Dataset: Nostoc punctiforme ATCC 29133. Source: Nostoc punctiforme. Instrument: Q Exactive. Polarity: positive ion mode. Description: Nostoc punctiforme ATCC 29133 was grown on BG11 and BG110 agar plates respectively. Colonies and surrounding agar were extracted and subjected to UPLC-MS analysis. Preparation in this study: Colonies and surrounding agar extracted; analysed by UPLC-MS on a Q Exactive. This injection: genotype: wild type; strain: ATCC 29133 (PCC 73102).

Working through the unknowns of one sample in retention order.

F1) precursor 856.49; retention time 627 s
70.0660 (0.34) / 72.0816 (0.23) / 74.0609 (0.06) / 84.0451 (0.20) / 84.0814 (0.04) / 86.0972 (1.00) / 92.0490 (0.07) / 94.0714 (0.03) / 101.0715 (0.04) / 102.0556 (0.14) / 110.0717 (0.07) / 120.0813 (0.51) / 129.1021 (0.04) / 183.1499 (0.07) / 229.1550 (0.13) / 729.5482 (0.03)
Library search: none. No formula scored well. Low-mass fragments fit 86.0972 C5H12N+, 72.0816 C4H10N+, 70.0660 C4H8N+. Possible markers: 86.0972 (leucine or isoleucine immonium), 70.0660 (proline immonium).

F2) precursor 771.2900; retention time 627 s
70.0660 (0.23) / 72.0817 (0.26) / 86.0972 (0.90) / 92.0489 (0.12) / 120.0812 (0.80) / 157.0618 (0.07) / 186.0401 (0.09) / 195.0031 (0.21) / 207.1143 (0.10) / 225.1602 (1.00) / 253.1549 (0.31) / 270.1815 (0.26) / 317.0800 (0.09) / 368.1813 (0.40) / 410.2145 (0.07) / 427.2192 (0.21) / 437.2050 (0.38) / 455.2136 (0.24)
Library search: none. No formula scored well. Low-mass fragments fit 86.0972 C5H12N+, 72.0817 C4H10N+, 70.0660 C4H8N+. Possible markers: 86.0972 (leucine or isoleucine immonium), 70.0660 (proline immonium).

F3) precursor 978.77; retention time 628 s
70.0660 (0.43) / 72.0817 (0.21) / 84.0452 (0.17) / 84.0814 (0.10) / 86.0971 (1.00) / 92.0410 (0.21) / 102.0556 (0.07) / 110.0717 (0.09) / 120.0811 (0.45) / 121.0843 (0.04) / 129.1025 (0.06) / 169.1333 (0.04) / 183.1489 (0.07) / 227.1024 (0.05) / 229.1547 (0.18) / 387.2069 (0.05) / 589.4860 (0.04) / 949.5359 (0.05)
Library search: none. No formula scored well. Low-mass fragments fit 86.0971 C5H12N+, 72.0817 C4H10N+, 70.0660 C4H8N+. Possible markers: 86.0971 (leucine or isoleucine immonium), 70.0660 (proline immonium).

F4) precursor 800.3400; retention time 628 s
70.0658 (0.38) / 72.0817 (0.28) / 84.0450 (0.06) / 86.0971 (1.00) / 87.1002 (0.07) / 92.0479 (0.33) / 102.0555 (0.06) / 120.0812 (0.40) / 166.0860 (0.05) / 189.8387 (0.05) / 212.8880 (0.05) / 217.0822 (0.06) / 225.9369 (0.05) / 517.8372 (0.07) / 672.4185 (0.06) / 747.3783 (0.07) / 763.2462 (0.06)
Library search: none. No formula scored well. Low-mass fragments fit 86.0971 C5H12N+, 72.0817 C4H10N+, 70.0658 C4H8N+. Possible markers: 86.0971 (leucine or isoleucine immonium), 70.0658 (proline immonium).

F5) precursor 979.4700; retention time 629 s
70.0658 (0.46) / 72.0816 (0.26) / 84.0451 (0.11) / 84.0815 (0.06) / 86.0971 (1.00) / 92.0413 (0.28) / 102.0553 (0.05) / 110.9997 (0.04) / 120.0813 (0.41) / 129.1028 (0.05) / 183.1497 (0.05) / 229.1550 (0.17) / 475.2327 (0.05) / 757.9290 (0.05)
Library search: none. No formula scored well. Low-mass fragments fit 86.0971 C5H12N+, 72.0816 C4H10N+, 70.0658 C4H8N+. Possible markers: 86.0971 (leucine or isoleucine immonium), 70.0658 (proline immonium).

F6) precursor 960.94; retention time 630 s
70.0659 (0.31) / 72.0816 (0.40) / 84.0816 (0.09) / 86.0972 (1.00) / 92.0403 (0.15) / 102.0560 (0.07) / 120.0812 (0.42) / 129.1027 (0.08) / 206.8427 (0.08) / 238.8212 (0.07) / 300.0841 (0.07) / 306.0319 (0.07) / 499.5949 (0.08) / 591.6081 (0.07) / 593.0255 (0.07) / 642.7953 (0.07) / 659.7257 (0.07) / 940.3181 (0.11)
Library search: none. No formula scored well. Low-mass fragments fit 86.0972 C5H12N+, 72.0816 C4H10N+, 70.0659 C4H8N+. Possible markers: 86.0972 (leucine or isoleucine immonium), 70.0659 (proline immonium).

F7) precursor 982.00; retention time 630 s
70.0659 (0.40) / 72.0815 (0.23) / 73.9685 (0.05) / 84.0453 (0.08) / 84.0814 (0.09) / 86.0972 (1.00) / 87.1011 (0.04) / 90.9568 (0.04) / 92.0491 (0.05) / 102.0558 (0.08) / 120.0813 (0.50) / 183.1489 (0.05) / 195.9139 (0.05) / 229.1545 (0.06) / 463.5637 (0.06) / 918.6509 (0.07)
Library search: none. No formula scored well. Low-mass fragments fit 86.0972 C5H12N+, 72.0815 C4H10N+, 70.0659 C4H8N+. Possible markers: 86.0972 (leucine or isoleucine immonium), 70.0659 (proline immonium).

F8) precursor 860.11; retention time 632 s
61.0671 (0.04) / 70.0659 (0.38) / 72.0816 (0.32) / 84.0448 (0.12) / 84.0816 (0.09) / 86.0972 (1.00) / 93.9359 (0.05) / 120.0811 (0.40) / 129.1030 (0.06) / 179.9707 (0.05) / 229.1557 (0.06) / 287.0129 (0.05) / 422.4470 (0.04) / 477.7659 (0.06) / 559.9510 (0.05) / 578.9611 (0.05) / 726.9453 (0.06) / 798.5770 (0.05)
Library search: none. No formula scored well. Low-mass fragments fit 86.0972 C5H12N+, 72.0816 C4H10N+, 70.0659 C4H8N+. Possible markers: 86.0972 (leucine or isoleucine immonium), 70.0659 (proline immonium).

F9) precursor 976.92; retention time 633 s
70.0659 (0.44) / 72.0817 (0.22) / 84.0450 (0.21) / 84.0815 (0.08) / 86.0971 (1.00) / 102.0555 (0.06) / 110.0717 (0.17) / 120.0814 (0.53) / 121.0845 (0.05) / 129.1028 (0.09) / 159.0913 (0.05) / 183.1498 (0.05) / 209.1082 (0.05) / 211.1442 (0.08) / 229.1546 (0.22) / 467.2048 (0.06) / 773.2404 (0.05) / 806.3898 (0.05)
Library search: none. No formula scored well. Low-mass fragments fit 86.0971 C5H12N+, 72.0817 C4H10N+, 70.0659 C4H8N+. Possible markers: 86.0971 (leucine or isoleucine immonium), 70.0659 (proline immonium).

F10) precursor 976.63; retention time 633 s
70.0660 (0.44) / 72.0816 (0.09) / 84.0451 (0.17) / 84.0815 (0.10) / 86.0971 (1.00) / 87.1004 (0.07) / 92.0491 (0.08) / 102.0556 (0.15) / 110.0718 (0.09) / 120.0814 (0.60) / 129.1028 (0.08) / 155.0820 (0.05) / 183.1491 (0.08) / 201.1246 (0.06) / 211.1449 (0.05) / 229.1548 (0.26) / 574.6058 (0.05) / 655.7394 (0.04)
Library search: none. No formula scored well. Low-mass fragments fit 86.0971 C5H12N+, 84.0451 C4H6NO+, 70.0660 C4H8N+. Possible markers: 86.0971 (leucine or isoleucine immonium), 84.0451 (glutamate or glutamine fragment), 70.0660 (proline immonium).

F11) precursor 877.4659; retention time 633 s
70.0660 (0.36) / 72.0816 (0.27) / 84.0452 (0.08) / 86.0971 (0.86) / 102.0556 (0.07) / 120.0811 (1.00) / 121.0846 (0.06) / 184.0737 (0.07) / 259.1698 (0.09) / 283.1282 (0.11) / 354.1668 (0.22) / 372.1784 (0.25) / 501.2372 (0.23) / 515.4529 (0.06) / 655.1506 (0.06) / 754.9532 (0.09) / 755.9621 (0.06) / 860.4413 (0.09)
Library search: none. No formula scored well. Low-mass fragments fit 86.0971 C5H12N+, 72.0816 C4H10N+, 70.0660 C4H8N+. Possible markers: 70.0660 (proline immonium).

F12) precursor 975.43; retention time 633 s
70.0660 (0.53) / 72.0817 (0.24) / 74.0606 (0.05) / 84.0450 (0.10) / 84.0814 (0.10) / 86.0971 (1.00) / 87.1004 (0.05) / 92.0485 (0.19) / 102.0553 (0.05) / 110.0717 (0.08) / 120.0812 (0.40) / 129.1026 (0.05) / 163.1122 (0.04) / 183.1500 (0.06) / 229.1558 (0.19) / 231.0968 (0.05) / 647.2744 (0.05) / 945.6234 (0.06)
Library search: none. No formula scored well. Low-mass fragments fit 86.0971 C5H12N+, 72.0817 C4H10N+, 70.0660 C4H8N+. Possible markers: 86.0971 (leucine or isoleucine immonium), 70.0660 (proline immonium).

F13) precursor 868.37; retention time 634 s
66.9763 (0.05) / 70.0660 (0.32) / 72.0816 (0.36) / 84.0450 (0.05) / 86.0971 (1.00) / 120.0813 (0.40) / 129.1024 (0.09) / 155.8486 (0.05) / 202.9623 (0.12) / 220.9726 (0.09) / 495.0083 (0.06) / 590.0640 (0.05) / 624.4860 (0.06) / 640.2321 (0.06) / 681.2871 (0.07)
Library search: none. No formula scored well. Low-mass fragments fit 86.0971 C5H12N+, 72.0816 C4H10N+, 70.0660 C4H8N+. Possible markers: 86.0971 (leucine or isoleucine immonium), 70.0660 (proline immonium).

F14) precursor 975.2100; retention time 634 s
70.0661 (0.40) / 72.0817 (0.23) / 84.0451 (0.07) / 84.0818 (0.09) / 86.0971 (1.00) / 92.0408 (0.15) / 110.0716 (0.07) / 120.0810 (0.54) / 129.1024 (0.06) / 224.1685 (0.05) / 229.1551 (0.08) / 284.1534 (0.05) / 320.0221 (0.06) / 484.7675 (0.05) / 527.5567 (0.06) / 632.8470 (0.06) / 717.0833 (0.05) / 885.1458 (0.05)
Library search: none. No formula scored well. Low-mass fragments fit 86.0971 C5H12N+, 72.0817 C4H10N+, 70.0661 C4H8N+. Possible markers: 86.0971 (leucine or isoleucine immonium), 70.0661 (proline immonium).

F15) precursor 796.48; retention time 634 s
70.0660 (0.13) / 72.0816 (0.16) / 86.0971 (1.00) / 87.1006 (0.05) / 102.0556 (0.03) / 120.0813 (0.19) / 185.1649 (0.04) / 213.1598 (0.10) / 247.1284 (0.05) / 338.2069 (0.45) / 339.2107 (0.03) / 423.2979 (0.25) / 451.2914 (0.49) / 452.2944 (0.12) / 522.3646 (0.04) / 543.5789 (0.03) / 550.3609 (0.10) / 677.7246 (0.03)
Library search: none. No formula scored well. Low-mass fragments fit 86.0971 C5H12N+, 72.0816 C4H10N+, 70.0660 C4H8N+. Possible markers: 86.0971 (leucine or isoleucine immonium).
